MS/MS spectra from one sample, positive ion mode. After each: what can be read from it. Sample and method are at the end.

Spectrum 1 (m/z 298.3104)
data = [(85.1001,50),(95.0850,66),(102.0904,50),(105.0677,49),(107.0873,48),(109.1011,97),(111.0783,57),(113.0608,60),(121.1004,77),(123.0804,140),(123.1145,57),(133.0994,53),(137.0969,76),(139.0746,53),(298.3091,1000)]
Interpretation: Ion formula probably C19H40NO+. Observed at 579 s.

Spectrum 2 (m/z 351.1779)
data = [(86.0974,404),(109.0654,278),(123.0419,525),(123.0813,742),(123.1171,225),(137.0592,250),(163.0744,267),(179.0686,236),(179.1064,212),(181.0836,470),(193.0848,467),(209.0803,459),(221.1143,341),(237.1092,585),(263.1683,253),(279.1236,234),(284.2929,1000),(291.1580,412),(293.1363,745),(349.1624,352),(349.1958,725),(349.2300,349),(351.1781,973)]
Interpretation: Mass differences fit C2H4O2 to 291.1580. Low-mass fragments fit 123.1171 C9H15+, 109.0654 C7H9O+, 86.0974 C5H12N+. Possible markers: 86.0974 (leucine or isoleucine immonium). Observed at 587 s.

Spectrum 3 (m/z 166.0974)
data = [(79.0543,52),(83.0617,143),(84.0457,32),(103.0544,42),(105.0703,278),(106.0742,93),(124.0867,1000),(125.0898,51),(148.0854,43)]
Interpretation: Ion formula probably C8H12N3O+. Confidence 0.63. Observed at 593 s.
Peak formulas, by exact mass: 79.0543 C6H7+; 124.0867 C6H10N3+

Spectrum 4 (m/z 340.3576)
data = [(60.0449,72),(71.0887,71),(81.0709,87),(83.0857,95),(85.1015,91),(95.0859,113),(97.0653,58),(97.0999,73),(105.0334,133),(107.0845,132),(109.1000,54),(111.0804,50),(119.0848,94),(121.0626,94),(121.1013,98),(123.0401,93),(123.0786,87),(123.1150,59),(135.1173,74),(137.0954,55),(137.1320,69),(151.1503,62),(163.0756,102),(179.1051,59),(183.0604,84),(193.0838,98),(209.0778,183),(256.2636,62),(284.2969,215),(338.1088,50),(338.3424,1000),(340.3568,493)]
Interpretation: Composition C22H46NO+; not identified further. Observed at 598 s.

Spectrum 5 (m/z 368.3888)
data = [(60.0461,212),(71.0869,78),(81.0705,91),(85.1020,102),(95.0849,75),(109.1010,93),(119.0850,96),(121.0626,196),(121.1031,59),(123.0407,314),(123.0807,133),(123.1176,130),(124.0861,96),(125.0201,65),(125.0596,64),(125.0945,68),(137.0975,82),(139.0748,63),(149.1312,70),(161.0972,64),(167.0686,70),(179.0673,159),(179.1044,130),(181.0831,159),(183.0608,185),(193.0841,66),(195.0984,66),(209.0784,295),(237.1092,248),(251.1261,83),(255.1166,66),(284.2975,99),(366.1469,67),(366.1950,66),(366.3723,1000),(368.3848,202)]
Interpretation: Low-mass fragments fit 123.1176 C9H15+, 119.0850 C9H11+, 109.1010 C8H13+, 95.0849 C7H11+, 85.1020 C6H13+, 81.0705 C6H9+. Observed at 599 s.

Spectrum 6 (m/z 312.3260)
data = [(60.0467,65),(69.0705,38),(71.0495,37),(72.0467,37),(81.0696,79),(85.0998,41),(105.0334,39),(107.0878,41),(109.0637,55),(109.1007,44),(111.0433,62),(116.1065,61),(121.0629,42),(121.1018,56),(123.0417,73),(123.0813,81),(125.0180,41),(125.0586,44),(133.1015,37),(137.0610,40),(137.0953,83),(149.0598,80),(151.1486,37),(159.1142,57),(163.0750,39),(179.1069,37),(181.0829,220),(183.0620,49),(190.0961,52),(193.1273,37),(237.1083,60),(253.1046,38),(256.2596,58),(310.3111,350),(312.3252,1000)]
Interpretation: C20H42NO+; most likely C20H41NO as [M+H]+. No structure assigned. Observed at 601 s.

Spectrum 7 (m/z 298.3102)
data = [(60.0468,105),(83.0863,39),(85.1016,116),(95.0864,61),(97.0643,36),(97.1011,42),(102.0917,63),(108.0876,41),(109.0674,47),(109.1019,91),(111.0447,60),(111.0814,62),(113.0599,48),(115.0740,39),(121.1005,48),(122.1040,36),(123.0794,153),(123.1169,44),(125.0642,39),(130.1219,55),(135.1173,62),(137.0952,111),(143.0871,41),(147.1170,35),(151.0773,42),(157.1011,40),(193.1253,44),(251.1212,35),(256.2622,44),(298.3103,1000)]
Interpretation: Composition C19H40NO+; not identified further. Observed at 610 s.

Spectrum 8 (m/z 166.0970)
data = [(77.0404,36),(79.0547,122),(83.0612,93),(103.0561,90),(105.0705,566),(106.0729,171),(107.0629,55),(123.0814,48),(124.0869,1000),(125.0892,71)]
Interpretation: Ion formula probably C8H12N3O+. Confidence 0.63. Observed at 625 s.
Peak formulas, by exact mass: 79.0547 C6H7+; 83.0612 C4H7N2+; 124.0869 C6H10N3+

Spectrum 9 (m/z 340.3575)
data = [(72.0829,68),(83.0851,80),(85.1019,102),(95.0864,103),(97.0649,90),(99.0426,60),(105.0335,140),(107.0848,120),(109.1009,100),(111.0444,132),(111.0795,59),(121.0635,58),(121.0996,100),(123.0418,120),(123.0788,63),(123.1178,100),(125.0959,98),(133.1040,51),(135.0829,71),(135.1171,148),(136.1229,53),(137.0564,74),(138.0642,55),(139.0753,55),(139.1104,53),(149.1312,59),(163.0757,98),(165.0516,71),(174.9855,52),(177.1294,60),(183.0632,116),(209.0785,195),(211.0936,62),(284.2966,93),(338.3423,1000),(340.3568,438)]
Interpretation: Composition C22H46NO+; not identified further. This scan alone may not settle the call. Observed at 630 s.

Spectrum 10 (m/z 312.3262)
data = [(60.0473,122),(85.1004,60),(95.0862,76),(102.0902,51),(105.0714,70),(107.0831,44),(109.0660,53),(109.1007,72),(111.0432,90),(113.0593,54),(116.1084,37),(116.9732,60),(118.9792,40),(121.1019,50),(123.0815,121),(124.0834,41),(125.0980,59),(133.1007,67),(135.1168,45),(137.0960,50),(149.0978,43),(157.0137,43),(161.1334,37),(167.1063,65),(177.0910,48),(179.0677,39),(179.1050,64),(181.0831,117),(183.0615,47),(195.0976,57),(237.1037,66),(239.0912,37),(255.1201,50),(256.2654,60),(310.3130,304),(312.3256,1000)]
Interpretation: Ion formula probably C20H42NO+. This scan alone may not settle the call. Observed at 633 s.

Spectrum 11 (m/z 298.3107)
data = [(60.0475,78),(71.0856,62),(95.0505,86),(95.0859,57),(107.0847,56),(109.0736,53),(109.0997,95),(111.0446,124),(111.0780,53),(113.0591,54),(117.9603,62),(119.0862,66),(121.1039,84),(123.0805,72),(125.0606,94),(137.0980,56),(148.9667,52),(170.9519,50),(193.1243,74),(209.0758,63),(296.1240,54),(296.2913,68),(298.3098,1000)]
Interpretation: Ion formula probably C19H40NO+. This scan alone may not settle the call. Observed at 641 s.

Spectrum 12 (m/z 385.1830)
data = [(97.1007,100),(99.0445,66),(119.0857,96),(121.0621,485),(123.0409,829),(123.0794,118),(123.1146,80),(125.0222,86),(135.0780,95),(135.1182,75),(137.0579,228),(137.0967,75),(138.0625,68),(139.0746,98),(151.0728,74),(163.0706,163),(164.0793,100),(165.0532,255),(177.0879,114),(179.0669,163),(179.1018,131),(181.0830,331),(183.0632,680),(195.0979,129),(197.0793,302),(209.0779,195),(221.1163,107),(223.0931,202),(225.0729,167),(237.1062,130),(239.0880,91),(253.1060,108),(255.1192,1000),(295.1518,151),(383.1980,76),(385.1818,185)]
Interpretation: Ion formula probably C17H30NaO8+. Confidence 0.60. Observed at 651 s.
Peak formulas, by exact mass: 97.1007 C7H13+; 99.0445 C5H7O2+; 119.0857 C9H11+; 121.0621 C6H10NaO+; 135.0780 C7H12NaO+; 137.0579 C6H10NaO2+; 137.0967 C9H13O+; 139.0746 C8H11O2+; 151.0728 C7H12NaO2+; 165.0532 C7H10NaO3+; 177.0879 C9H14NaO2+; 179.0669 C8H12NaO3+; 181.0830 C8H14NaO3+; 183.0632 C7H12NaO4+; 195.0979 C9H16NaO3+; 197.0793 C8H14NaO4+; 209.0779 C9H14NaO4+; 223.0931 C10H16NaO4+; 225.0729 C9H14NaO5+; 239.0880 C10H16NaO5+; 253.1060 C11H18NaO5+; 255.1192 C11H20NaO5+; 295.1518 C14H24NaO5+; 385.1818 precursor

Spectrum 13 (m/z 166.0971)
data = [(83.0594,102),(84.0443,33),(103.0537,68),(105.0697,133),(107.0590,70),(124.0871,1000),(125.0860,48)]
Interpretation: Ion formula probably C8H12N3O+. Confidence 0.63. Observed at 654 s.
Peak formulas, by exact mass: 83.0594 C4H7N2+; 124.0871 C6H10N3+

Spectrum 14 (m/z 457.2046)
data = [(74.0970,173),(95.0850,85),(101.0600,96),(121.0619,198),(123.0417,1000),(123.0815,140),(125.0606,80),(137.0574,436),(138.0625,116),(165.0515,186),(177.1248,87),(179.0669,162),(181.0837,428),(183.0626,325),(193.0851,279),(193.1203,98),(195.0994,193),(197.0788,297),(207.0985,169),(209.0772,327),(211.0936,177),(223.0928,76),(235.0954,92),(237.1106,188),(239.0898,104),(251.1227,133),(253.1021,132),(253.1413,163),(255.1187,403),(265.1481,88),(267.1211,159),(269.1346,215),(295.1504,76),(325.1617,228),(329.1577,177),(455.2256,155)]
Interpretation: Ion formula probably C20H34NaO10+. This spectrum alone may not be enough to confirm it. Confidence 0.64. Observed at 658 s.
Peak formulas, by exact mass: 95.0850 C7H11+; 101.0600 C5H9O2+; 121.0619 C6H10NaO+; 125.0606 C7H9O2+; 137.0574 C6H10NaO2+; 165.0515 C7H10NaO3+; 177.1248 C10H18NaO+; 179.0669 C8H12NaO3+; 181.0837 C8H14NaO3+; 183.0626 C7H12NaO4+; 193.0851 C11H13O3+; 193.1203 C10H18NaO2+; 195.0994 C9H16NaO3+; 197.0788 C8H14NaO4+; 207.0985 C10H16NaO3+; 209.0772 C9H14NaO4+; 211.0936 C9H16NaO4+; 223.0928 C10H16NaO4+; 253.1413 C12H22NaO4+; 255.1187 C11H20NaO5+; 269.1346 C12H22NaO5+; 295.1504 C14H24NaO5+; 325.1617 C15H26NaO6+

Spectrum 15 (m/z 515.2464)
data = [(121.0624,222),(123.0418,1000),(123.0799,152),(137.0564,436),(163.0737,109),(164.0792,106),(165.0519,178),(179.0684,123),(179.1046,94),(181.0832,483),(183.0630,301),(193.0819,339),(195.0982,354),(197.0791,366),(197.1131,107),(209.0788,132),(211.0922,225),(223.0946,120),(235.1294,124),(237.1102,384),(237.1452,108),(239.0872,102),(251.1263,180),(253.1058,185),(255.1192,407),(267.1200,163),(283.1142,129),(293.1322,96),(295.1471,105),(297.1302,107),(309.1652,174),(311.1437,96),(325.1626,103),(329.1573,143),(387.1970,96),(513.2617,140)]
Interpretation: Ion formula probably C21H35N6O9+. This spectrum alone may not be enough to confirm it. Confidence 0.75. Observed at 660 s.
Peak formulas, by exact mass: 121.0624 C6H7N3+•; 179.0684 C6H7N6O+; 179.1046 C7H11N6+; 181.0832 C6H9N6O+; 197.0791 C6H9N6O2+; 197.1131 C6H17N2O5+; 209.0788 C7H9N6O2+; 211.0922 C6H15N2O6+; 223.0946 C8H11N6O2+; 237.1102 C9H13N6O2+; 311.1437 C11H23N2O8+; 387.1970 C15H27N6O6+

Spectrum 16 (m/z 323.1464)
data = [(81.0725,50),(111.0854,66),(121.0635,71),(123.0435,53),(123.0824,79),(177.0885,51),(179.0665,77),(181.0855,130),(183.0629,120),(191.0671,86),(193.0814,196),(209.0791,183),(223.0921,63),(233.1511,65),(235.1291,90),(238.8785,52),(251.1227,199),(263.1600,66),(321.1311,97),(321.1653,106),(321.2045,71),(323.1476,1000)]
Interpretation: Ion formula probably C17H23O6+. This scan alone may not settle the call. Observed at 664 s.

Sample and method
MS platform: maXis
Method: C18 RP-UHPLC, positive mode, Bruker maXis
Run type: blank
Data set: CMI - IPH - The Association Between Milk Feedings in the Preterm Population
Keywords: human, preterm infant, breastmilk, fecal, IPH
Repository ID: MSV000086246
